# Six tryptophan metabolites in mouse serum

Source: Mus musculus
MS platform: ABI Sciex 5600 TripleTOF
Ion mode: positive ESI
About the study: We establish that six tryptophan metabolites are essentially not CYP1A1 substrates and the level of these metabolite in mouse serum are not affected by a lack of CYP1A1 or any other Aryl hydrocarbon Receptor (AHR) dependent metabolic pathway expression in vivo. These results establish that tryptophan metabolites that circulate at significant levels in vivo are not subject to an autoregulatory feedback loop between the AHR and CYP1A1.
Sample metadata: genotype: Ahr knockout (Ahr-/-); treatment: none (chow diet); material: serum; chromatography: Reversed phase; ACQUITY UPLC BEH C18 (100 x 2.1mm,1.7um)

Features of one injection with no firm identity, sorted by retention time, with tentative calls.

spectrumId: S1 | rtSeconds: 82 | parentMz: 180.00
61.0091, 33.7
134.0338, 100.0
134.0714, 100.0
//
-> Reads as inorganic or metal-containing ion. A better scan would help confirm this. Estimated probability 0.78.

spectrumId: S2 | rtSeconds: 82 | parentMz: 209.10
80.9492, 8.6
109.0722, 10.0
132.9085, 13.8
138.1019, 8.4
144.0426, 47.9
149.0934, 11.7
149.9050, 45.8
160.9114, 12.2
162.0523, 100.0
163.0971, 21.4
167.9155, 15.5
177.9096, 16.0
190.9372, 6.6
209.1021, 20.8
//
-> Reads as inorganic or metal-containing ion. A better scan would help confirm this. Estimated probability 0.78.

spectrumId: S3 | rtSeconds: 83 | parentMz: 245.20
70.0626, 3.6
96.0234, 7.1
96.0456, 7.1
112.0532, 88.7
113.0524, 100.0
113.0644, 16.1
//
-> Reads as inorganic or metal-containing ion. A better scan would help confirm this. Estimated probability 0.78.

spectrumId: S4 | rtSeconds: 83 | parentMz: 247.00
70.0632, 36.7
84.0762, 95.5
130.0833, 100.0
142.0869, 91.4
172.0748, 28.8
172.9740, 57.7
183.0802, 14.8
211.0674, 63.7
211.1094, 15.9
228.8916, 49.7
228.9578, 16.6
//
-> Reads as inorganic or metal-containing ion. A better scan would help confirm this. Estimated probability 0.78.

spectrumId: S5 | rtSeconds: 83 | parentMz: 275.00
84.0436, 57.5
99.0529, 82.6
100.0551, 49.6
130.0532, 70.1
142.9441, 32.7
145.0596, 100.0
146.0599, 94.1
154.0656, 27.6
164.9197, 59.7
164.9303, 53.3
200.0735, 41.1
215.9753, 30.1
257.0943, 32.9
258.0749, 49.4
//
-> Reads as inorganic or metal-containing ion. A better scan would help confirm this. Estimated probability 0.78.

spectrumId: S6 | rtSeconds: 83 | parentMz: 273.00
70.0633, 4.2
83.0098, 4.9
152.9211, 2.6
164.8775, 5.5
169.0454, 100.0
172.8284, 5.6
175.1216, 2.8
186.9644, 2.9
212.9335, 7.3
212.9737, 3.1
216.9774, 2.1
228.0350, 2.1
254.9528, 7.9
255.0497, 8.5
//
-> Reads as inorganic or metal-containing ion. A better scan would help confirm this. Estimated probability 0.78.

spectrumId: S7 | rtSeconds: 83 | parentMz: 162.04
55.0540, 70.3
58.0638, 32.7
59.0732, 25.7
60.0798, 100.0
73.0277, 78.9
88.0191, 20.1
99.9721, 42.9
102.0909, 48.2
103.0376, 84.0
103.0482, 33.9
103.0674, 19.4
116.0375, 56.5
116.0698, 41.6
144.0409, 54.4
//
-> No annotation. The spectrum may be mixed.

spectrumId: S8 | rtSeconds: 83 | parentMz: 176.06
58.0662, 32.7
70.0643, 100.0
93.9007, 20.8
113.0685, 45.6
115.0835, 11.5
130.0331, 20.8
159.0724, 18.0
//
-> Reads as inorganic or metal-containing ion. A better scan would help confirm this. Estimated probability 0.78.

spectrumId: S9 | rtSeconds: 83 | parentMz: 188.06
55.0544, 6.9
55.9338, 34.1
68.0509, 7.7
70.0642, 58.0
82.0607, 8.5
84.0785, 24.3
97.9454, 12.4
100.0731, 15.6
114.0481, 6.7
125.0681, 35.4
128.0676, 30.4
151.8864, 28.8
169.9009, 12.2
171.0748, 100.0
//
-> Reads as inorganic or metal-containing ion. A better scan would help confirm this. Estimated probability 0.78. The spectrum may be mixed.

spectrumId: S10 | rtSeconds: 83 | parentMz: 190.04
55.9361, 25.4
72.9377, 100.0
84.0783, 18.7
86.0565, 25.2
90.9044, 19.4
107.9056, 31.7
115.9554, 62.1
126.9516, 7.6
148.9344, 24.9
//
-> Reads as inorganic or metal-containing ion. A better scan would help confirm this. Estimated probability 0.78.

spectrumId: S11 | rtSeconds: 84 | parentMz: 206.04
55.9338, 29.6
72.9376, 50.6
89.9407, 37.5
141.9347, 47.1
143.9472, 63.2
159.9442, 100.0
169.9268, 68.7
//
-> Reads as inorganic or metal-containing ion. Estimated probability 0.80. The spectrum may be mixed.

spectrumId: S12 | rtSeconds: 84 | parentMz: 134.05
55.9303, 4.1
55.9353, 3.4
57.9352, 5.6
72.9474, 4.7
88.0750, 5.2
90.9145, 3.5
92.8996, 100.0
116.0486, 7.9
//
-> Reads as inorganic or metal-containing ion. Estimated probability 0.80.

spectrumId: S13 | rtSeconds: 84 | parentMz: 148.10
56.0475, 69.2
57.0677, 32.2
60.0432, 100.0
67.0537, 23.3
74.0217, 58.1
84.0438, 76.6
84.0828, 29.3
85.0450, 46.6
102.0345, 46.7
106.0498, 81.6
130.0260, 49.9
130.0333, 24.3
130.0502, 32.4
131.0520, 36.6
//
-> Reads as inorganic or metal-containing ion. A better scan would help confirm this. Estimated probability 0.78.

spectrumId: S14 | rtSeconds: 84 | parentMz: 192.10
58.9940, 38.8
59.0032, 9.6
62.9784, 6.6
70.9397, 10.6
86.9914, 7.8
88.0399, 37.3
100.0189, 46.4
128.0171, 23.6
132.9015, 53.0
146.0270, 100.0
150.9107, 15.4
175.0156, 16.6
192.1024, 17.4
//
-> Reads as inorganic or metal-containing ion. A better scan would help confirm this. Estimated probability 0.78.

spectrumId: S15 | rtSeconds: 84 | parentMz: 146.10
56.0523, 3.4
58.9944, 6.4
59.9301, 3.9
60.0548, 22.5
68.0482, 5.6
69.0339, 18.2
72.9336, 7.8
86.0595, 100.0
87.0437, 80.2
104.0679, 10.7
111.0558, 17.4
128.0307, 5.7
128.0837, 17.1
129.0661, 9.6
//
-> Reads as inorganic or metal-containing ion. A better scan would help confirm this. Estimated probability 0.78.
